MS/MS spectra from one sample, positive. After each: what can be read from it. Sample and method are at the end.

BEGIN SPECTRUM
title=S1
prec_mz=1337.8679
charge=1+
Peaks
126.0542(11) C6H8NO2+
186.0753(7) C8H12NO4+
204.0858(16) C8H14NO5+
252.2684(10) C17H34N+
264.2678(100) C18H34N+
282.2778(11) C18H36NO+
612.6076(10)
630.6174(31)
943.6600(5)
1116.7858(7)
END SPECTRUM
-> Tentatively GA1 d18:1/24:1, CCCCCCCCC=CCCCCCCCCCCCCCC(=O)NC(COC1OC(CO)C(OC2OC(CO)C(OC3OC(CO)C(O)C(OC4OC(CO)C(O)C(O)C4O)C3NC(C)=O)C(O)C2O)C(O)C1O)C(O)C=CCCCCCCCCCCCCC or a related isomer (C68H124N2O23, [M+H]+). Class: Sphingolipids. tR 29.1 min.
Chance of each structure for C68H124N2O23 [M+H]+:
- Gb4Cer d18:1/24:1, CCCCCCCCC=CCCCCCCCCCCCCCC(=O)NC(COC1OC(CO)C(OC2OC(CO)C(OC3OC(CO)C(O)C(OC4OC(CO)C(O)C(O)C4NC(C)=O)C3O)C(O)C2O)C(O)C1O)C(O)C=CCCCCCCCCCCCCC (0.11)
- GA1 d18:1/24:1, CCCCCCCCC=CCCCCCCCCCCCCCC(=O)NC(COC1OC(CO)C(OC2OC(CO)C(OC3OC(CO)C(O)C(OC4OC(CO)C(O)C(O)C4O)C3NC(C)=O)C(O)C2O)C(O)C1O)C(O)C=CCCCCCCCCCCCCC (0.03)
- none of these (0.86)

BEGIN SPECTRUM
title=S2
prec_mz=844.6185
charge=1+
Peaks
86.0962(36) C5H12N+
95.0855(8) C7H11+
107.0851(6) C8H11+
146.9814(100) C2H5NaO4P+
161.8407(5)
184.0730(45)
307.2986(22) C21H39O+
639.5665(9) C41H76NaO3+
661.5532(38)
761.4720(5)
785.5455(61) C45H79NaO7P+ loss of C3H9N
844.6162(19) C48H88NNaO7P+ (precursor)
END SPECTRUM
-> C48H88NNaO7P+; most likely C48H88NO7P as [M+Na]+. No structure assigned. tR 29.0 min.

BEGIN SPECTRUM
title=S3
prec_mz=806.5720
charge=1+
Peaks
86.0962(10) C5H12N+
124.9995(3)
146.9815(8)
184.0732(100) C5H15NO4P+
185.0766(12)
624.5727(32)
748.5649(12)
END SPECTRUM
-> Probably PC 38:6, C46H80NO8P, as [M+H]+. tR 28.9 min.

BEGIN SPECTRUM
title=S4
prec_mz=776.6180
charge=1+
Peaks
79.0543(6) C6H7+
81.0699(6) C6H9+
86.0965(4) C5H12N+
91.0543(7) C7H7+
93.0699(8) C7H9+
95.0855(8) C7H11+
97.1013(2)
105.0699(4) C8H9+
107.0856(4) C8H11+
109.1012(3)
117.0695(2)
119.0854(6) C9H11+
121.1012(5) C9H13+
124.9998(2)
131.0855(4)
133.1012(3)
135.1167(2)
145.1010(3)
146.9816(5)
184.0732(76) C5H15NO4P+
185.0765(18)
186.0776(6)
294.3148(10) C20H40N+
307.2994(6) C21H39O+
387.2893(100) C25H39O3+
392.2924(29)
595.4704(3)
637.5546(3)
END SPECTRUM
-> Probably PC 35:0, C43H86NO8P, as [M+H]+. A better scan would help confirm this. tR 29.0 min.

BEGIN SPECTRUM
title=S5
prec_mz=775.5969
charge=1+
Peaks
86.0964(20) C5H12N+
146.9818(73)
184.0733(100) C5H15NO4P+
185.0767(15)
186.0774(2)
314.3059(14)
315.3091(30)
384.7737(3)
426.8239(2)
474.2960(3)
510.9155(3)
570.5479(25)
592.5297(55) C37H70NO4+
651.5848(7)
716.5219(21) C39H75NO8P+ loss of C3H9N
775.5938(19) C42H84N2O8P+ (precursor)
END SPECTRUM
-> A weak lead: PC 34:2, C42H80NO8P, [M+NH4]+. tR 29.1 min.

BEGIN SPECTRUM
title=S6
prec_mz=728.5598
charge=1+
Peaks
69.0697(2)
81.0696(6) C6H9+
83.0850(2)
86.0961(4) C5H12N+
93.0694(2)
95.0852(6) C7H11+
97.0645(2)
109.1006(4)
121.1013(3)
123.1164(3)
124.9997(2)
184.0726(100) C5H15NO4P+
294.3141(4)
295.3177(4)
307.2986(2)
308.3022(2)
337.2732(54) C21H37O3+
338.2294(2)
338.2766(59)
339.2889(7) C21H39O3+
340.2924(9)
391.2787(2)
392.2916(13) C20H43NO4P+
393.2947(16)
END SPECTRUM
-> Tentative composition C41H79NO7P+. tR 28.7 min.

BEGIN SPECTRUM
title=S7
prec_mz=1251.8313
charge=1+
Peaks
113.9893(6)
120.9718(6)
135.1440(6)
252.2680(10) C17H34N+
264.2688(100) C18H34N+
432.3244(9) C30H42NO+
618.6170(17)
743.9734(10)
END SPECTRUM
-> Tentatively GM3 d18:1/23:0, CCCCCCCCCCCCCC=CC(O)C(COC1OC(CO)C(OC2OC(CO)C(O)C(OC3(C(=O)O)CC(O)C(NC(C)=O)C(C(O)C(O)CO)O3)C2O)C(O)C1O)NC(=O)CCCCCCCCCCCCCCCCCCCCCC or a related isomer (C64H118N2O21, [M+H]+). Class: Sphingolipids. tR 29.0 min.
Chance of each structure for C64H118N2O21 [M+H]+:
- GM3 d18:1/23:0, CCCCCCCCCCCCCC=CC(O)C(COC1OC(CO)C(OC2OC(CO)C(O)C(OC3(C(=O)O)CC(O)C(NC(C)=O)C(C(O)C(O)CO)O3)C2O)C(O)C1O)NC(=O)CCCCCCCCCCCCCCCCCCCCCC (0.60)
- none of these (0.40)

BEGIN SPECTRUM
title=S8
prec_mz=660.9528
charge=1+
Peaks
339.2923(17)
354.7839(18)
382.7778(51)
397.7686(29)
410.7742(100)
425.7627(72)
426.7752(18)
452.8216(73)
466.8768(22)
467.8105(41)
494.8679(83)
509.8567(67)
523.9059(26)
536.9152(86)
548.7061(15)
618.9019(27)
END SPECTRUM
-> Likely inorganic or metal-containing ion. tR 29.2 min.

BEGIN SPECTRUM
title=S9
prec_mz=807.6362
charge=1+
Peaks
86.0962(12) C5H12N+
124.9996(2)
146.9815(11) C2H5NaO4P+
184.0732(100)
624.5716(6)
625.5743(39)
749.5664(15)
END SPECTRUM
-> Ion formula C45H89N2NaO6P+; adduct and structure open. A better scan would help confirm this. tR 28.7 min.

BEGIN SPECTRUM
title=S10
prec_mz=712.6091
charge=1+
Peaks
72.9700(4)
81.0697(7) C6H9+
85.1011(5) C6H13+
95.0853(9) C7H11+
97.1006(5) C7H13+
109.1009(18) C8H13+
155.1060(12) C9H15O2+
439.3428(6)
453.3575(100) C27H49O5+
467.3749(8)
523.4721(42) C33H63O4+
571.5491(22)
END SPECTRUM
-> Tentative composition C42H82NO7+. tR 29.0 min.

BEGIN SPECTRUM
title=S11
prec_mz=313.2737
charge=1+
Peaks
55.0177(40) C3H3O+
57.0697(9) C4H9+
58.0733(3)
69.0700(3)
71.0853(6) C5H11+
73.0468(3)
79.0539(4) C6H7+
81.0696(28) C6H9+
85.1011(5) C6H13+
88.0484(2)
91.0539(100) C7H7+
92.0573(58)
99.0437(3)
99.0801(3)
100.0475(2)
149.0228(41)
150.0262(28)
153.0906(2)
225.1116(29)
226.0430(4)
END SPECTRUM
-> Tentative composition C19H37O3+. A better scan would help confirm this. tR 28.7 min.

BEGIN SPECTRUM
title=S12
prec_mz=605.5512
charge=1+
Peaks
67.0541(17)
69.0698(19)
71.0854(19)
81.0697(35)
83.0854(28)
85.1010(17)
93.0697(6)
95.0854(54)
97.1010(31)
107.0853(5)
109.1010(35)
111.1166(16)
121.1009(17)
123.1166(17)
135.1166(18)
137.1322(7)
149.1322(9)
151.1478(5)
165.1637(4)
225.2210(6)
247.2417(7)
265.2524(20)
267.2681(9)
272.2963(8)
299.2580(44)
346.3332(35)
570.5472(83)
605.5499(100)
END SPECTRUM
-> Fragments with one fitting formula: 165.1637 C12H21+, 151.1478 C11H19+, 149.1322 C11H17+, 137.1322 C10H17+, 135.1166 C10H15+, 123.1166 C9H15+, 121.1009 C9H13+, 111.1166 C8H15+, 109.1010 C8H13+, 107.0853 C8H11+, 97.1010 C7H13+, 95.0854 C7H11+, 93.0697 C7H9+, 85.1010 C6H13+, 83.0854 C6H11+, 81.0697 C6H9+, 71.0854 C5H11+, 69.0698 C5H9+, 67.0541 C5H7+. tR 29.1 min.

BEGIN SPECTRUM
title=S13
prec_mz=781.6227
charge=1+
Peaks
86.0961(16) C5H12N+
124.9992(3)
146.9814(33)
184.0731(100) C5H15NO4P+
185.0765(11)
262.2535(2)
576.5106(9) C33H71NO4P+
597.4893(3)
598.4833(13)
598.5605(21)
722.5436(14) C42H77NO6P+ loss of C3H9N
END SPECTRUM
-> Probably SM 40:4;O2, C45H85N2O6P, as [M+H]+. tR 28.9 min.

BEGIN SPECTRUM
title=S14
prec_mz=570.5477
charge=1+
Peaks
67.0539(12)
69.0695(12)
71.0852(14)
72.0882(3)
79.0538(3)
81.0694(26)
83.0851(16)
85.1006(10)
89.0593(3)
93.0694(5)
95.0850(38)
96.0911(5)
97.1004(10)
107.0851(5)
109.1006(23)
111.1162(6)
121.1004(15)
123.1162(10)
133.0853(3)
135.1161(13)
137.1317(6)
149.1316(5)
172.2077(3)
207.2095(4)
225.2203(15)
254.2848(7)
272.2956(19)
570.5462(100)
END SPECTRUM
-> Fragments with one fitting formula: 149.1316 C11H17+, 137.1317 C10H17+, 135.1161 C10H15+, 133.0853 C6H13O3+, 123.1162 C9H15+, 121.1004 C9H13+, 111.1162 C8H15+, 109.1006 C8H13+, 107.0851 C8H11+, 97.1004 C7H13+, 95.0850 C7H11+, 93.0694 C7H9+, 89.0593 C4H9O2+, 85.1006 C6H13+, 83.0851 C6H11+, 81.0694 C6H9+, 79.0538 C6H7+, 71.0852 C5H11+, 69.0695 C5H9+, 67.0539 C5H7+. Candidate ion formulas, none certain: C35H72NO4+ (score 0.41, explains 87%). tR 29.0 min.

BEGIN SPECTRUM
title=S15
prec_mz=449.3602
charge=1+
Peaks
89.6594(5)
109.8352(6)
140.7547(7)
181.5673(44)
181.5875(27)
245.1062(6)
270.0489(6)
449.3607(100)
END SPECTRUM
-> Tentative composition C26H50NaO4+. A better scan would help confirm this. tR 28.8 min.

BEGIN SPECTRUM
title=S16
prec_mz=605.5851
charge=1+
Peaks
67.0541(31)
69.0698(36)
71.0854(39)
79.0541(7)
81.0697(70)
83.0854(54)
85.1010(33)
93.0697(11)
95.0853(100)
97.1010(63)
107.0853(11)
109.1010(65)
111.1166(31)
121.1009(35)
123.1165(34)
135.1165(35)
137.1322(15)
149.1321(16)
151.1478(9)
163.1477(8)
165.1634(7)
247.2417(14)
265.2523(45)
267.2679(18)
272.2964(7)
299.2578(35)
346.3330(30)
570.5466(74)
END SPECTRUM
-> Neutral losses: H2O + NH3 to 570.5466. Fragments with one fitting formula: 165.1634 C12H21+, 163.1477 C12H19+, 151.1478 C11H19+, 149.1321 C11H17+, 137.1322 C10H17+, 135.1165 C10H15+, 123.1165 C9H15+, 121.1009 C9H13+, 111.1166 C8H15+, 109.1010 C8H13+, 107.0853 C8H11+, 97.1010 C7H13+, 95.0853 C7H11+, 93.0697 C7H9+, 85.1010 C6H13+, 83.0854 C6H11+, 81.0697 C6H9+, 79.0541 C6H7+, 71.0854 C5H11+, 69.0698 C5H9+, 67.0541 C5H7+. tR 29.1 min.

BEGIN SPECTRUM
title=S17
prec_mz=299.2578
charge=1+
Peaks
55.0541(11) C4H7+
57.0333(31) C3H5O+
57.0697(100) C4H9+
58.0367(6)
58.0730(26)
67.0540(15) C5H7+
68.0574(6)
69.0697(22) C5H9+
70.0730(8)
71.0853(61) C5H11+
72.0886(23)
81.0695(24) C6H9+
82.0730(13)
83.0852(18) C6H11+
84.0886(9)
85.1009(40) C6H13+
86.1042(18)
89.0594(9)
95.0851(43) C7H11+
96.0885(21)
97.1008(9) C7H13+
98.1042(5)
103.0749(7) C5H11O2+
109.1007(20) C8H13+
110.1042(14)
123.1165(8) C9H15+
124.1198(6)
244.2353(7)
END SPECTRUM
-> Probably MG 15:0, C18H36O4, as [M+H-H2O]+. tR 29.2 min.

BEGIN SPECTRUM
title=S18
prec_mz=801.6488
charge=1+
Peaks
86.0962(5) C5H12N+
124.9998(2)
184.0731(100) C5H15NO4P+
185.0764(27)
186.0777(16)
END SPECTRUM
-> Tentative composition C45H90N2O7P+. A better scan would help confirm this. tR 28.7 min.

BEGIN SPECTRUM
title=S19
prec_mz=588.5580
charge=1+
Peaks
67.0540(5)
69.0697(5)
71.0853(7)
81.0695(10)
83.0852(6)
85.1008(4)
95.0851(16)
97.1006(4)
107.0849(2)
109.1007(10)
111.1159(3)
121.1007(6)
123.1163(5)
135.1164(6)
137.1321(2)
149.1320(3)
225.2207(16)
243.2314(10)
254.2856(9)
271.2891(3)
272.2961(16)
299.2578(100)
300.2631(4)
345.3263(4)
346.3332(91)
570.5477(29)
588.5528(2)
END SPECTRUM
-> Fragments with one fitting formula: 135.1164 C10H15+, 121.1007 C9H13+, 109.1007 C8H13+, 95.0851 C7H11+, 83.0852 C6H11+, 81.0695 C6H9+, 71.0853 C5H11+. tR 29.2 min.

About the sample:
Source: Homo sapiens
MS platform: Orbitrap Eclipse
Preparation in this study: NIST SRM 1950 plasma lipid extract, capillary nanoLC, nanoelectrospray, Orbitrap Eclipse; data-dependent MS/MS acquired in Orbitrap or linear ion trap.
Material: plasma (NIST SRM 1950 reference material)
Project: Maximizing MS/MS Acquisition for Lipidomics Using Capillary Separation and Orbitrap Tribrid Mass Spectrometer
